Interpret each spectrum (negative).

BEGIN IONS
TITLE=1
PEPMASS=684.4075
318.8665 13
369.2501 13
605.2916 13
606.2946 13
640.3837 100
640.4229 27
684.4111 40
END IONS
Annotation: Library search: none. Formula candidates: C32H63NO12P- (63% of fragment height). Eluted at 8.4 min.

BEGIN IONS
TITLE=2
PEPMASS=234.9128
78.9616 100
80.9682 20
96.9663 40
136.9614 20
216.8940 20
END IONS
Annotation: Reads as inorganic or metal-containing ion. Estimated probability 0.80. Eluted at 8.4 min.

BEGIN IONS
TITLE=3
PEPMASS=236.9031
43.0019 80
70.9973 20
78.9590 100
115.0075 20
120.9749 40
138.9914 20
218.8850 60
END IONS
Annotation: Tentative composition CH3O8P2S-. Another ion of the same compound would help confirm this. Some main peaks are unassigned, so the spectrum may be mixed. Eluted at 8.5 min.

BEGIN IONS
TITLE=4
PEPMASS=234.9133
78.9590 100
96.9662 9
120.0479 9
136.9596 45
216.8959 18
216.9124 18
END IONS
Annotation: Reads as inorganic or metal-containing ion. Estimated probability 0.80. Eluted at 8.5 min.

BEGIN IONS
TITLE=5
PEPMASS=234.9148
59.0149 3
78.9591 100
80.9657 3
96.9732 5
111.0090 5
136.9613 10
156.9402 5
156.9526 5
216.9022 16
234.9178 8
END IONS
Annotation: Reads as inorganic or metal-containing ion. Estimated probability 0.80. Eluted at 8.6 min.

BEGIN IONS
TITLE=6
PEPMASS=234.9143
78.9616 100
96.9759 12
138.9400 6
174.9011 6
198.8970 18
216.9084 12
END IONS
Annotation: Reads as inorganic or metal-containing ion. Estimated probability 0.65. Eluted at 8.6 min.

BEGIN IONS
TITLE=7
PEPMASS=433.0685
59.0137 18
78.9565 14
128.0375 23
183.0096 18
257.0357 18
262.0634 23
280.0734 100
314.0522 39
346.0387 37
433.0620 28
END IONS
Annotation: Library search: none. Formula candidates: C17H16F3N2O6S- (87% of fragment height). Precursor loses C6H8O6 to 257.0357. Small ions: 59.0137 C2H3O2-. Eluted at 8.7 min.

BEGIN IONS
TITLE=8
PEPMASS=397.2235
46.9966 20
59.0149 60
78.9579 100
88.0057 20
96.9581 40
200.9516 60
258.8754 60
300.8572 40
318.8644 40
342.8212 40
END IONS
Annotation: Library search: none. Formula: undetermined. Small ions: 59.0149 C2H3O2-. Eluted at 9.6 min.

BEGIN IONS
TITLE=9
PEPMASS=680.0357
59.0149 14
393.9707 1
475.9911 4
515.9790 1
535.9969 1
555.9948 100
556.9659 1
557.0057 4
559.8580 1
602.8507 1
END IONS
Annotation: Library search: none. Formula candidates: C19H23NO24P- (87% of fragment height). Small ions: 59.0149 C2H3O2-. Eluted at 9.6 min.

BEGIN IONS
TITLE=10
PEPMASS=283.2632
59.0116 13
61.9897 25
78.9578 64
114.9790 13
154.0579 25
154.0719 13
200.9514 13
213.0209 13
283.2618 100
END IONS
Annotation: Tentative composition C18H35O2-. A better scan would help confirm this. Some main peaks are unassigned, so the spectrum may be mixed. Eluted at 9.7 min.

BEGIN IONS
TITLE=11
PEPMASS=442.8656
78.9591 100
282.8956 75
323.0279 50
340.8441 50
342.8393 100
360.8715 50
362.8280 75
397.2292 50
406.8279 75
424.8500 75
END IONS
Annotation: Reads as inorganic or metal-containing ion. Estimated probability 0.65. Eluted at 9.7 min.

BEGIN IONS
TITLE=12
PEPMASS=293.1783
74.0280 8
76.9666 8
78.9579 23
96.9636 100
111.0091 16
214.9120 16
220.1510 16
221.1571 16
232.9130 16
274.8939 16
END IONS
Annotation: Likely formula C14H30O4S ([M-H]-, ion C14H29O4S-). Some main peaks are unassigned, so the spectrum may be mixed. Eluted at 9.7 min.

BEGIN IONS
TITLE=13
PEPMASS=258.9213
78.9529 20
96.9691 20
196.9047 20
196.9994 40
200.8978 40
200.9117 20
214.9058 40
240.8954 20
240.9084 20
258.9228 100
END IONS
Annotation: Reads as inorganic or metal-containing ion. Estimated probability 0.65. Eluted at 9.7 min.

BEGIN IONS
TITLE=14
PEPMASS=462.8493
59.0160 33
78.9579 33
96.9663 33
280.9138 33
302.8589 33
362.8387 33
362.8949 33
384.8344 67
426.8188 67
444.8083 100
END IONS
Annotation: Reads as inorganic or metal-containing ion. Estimated probability 0.65. Eluted at 9.7 min.

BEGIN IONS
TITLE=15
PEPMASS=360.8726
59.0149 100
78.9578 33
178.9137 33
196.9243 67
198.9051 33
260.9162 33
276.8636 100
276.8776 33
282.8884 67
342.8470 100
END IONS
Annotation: Reads as inorganic or metal-containing ion. Estimated probability 0.65. Eluted at 9.7 min.

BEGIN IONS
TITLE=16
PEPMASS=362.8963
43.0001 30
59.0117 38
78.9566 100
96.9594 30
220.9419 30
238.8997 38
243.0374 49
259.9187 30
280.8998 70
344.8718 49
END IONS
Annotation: Reads as inorganic or metal-containing ion. Estimated probability 0.65. Eluted at 9.8 min.

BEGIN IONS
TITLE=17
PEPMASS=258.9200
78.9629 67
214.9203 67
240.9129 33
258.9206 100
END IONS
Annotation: Reads as inorganic or metal-containing ion. Estimated probability 0.80. Eluted at 9.8 min.

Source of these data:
Organism: Homo sapiens
Mass spectrometer: ABI Sciex 6600 TripleTOF
Sample: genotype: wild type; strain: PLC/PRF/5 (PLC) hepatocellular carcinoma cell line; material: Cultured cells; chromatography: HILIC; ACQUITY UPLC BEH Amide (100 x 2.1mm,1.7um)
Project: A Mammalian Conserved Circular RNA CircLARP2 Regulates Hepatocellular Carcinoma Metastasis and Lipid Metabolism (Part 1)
